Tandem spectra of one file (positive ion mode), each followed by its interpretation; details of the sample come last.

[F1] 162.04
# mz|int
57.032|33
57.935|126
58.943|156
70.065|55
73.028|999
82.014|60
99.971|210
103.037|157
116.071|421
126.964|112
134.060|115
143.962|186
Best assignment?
By mass alone: 73.028 C3H5O2+. Eluted at 2.9 min.

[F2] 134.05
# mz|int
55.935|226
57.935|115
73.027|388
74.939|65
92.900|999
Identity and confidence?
Reads as inorganic or metal-containing ion. A better scan would help confirm this. Eluted at 2.9 min.

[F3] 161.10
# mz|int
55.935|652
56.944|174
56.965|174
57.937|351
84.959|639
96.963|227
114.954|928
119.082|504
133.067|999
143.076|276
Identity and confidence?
Reads as inorganic or metal-containing ion. A better scan would help confirm this. Eluted at 2.9 min.

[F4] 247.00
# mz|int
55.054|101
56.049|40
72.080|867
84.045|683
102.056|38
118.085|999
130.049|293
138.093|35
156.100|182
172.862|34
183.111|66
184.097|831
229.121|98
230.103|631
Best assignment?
Reads as inorganic or metal-containing ion. A better scan would help confirm this. Eluted at 2.9 min.

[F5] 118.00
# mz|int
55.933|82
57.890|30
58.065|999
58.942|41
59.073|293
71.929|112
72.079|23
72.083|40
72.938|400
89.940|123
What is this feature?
Reads as inorganic or metal-containing ion. Eluted at 2.9 min.

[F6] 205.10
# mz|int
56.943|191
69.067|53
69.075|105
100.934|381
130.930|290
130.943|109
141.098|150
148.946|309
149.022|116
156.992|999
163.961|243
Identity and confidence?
Reads as inorganic or metal-containing ion. A better scan would help confirm this. Eluted at 2.9 min.

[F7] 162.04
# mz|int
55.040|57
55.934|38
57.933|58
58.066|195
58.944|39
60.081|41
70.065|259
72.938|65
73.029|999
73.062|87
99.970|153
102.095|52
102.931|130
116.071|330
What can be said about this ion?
By mass alone: 73.029 C3H5O2+. Eluted at 2.9 min.

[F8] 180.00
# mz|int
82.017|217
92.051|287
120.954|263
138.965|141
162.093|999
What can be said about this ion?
Reads as inorganic or metal-containing ion. A better scan would help confirm this. Eluted at 2.9 min.

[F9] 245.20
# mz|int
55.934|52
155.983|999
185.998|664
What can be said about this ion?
Reads as inorganic or metal-containing ion. A better scan would help confirm this. Eluted at 2.9 min.

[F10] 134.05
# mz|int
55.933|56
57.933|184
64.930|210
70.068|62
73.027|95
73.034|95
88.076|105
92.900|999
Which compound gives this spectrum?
Reads as inorganic or metal-containing ion. A better scan would help confirm this. Eluted at 2.9 min.

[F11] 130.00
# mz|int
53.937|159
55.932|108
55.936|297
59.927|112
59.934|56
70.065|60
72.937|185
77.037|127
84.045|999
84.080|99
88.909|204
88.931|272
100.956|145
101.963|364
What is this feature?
Reads as inorganic or metal-containing ion. A better scan would help confirm this. Eluted at 2.9 min.

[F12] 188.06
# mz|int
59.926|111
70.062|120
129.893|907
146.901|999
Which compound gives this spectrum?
Reads as inorganic or metal-containing ion. A better scan would help confirm this. Eluted at 2.9 min.

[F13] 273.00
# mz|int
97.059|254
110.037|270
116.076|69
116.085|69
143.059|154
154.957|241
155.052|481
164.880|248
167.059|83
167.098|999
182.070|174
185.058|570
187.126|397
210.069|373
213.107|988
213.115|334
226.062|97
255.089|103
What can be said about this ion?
Reads as inorganic or metal-containing ion. A better scan would help confirm this. Eluted at 2.9 min.

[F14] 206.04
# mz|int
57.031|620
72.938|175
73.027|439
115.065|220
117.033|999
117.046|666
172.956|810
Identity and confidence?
Reads as inorganic or metal-containing ion. A better scan would help confirm this. Eluted at 2.9 min.

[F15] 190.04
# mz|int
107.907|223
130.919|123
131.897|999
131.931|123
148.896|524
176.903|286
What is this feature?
Reads as inorganic or metal-containing ion. Eluted at 2.9 min.

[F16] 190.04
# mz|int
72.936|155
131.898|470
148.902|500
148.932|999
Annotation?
Reads as inorganic or metal-containing ion. Eluted at 2.9 min.

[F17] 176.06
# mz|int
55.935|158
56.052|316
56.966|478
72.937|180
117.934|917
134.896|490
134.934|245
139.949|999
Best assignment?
Reads as inorganic or metal-containing ion. A better scan would help confirm this. Eluted at 2.9 min.

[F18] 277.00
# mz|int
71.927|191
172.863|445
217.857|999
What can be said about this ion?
Reads as inorganic or metal-containing ion. A better scan would help confirm this. Eluted at 2.9 min.

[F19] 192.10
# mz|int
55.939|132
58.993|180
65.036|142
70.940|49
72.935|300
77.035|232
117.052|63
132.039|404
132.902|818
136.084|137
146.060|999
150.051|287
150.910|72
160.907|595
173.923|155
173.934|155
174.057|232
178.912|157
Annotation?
Reads as inorganic or metal-containing ion. A better scan would help confirm this. Eluted at 2.9 min.

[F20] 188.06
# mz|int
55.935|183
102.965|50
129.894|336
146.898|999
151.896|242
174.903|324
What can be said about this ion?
Reads as inorganic or metal-containing ion. Eluted at 2.9 min.

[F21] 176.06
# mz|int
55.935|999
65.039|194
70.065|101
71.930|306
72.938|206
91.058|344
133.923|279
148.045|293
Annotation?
Reads as inorganic or metal-containing ion. A better scan would help confirm this. Eluted at 2.9 min.

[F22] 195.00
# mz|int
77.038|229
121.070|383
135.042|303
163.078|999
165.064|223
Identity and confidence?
Reads as inorganic or metal-containing ion. A better scan would help confirm this. Eluted at 2.9 min.

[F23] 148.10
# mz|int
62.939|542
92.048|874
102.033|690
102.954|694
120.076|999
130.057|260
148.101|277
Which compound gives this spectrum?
Reads as inorganic or metal-containing ion. A better scan would help confirm this. Eluted at 2.9 min.

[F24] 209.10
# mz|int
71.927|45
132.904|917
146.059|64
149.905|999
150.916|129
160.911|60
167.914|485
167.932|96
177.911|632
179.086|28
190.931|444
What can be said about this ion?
Reads as inorganic or metal-containing ion. Eluted at 2.9 min.

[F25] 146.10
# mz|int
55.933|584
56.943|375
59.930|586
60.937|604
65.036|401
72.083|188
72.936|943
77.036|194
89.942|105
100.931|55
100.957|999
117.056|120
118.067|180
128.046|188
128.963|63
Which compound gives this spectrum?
Reads as inorganic or metal-containing ion. Eluted at 2.9 min.

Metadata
Source: Mus musculus
Acquired on: ABI Sciex 5600 TripleTOF
Run details: treatment: none (chow diet); genotype: Ahr heterozygous (Ahr+/-); material: serum; chromatography: Reversed phase; ACQUITY UPLC BEH C18 (100 x 2.1mm,1.7um)
Data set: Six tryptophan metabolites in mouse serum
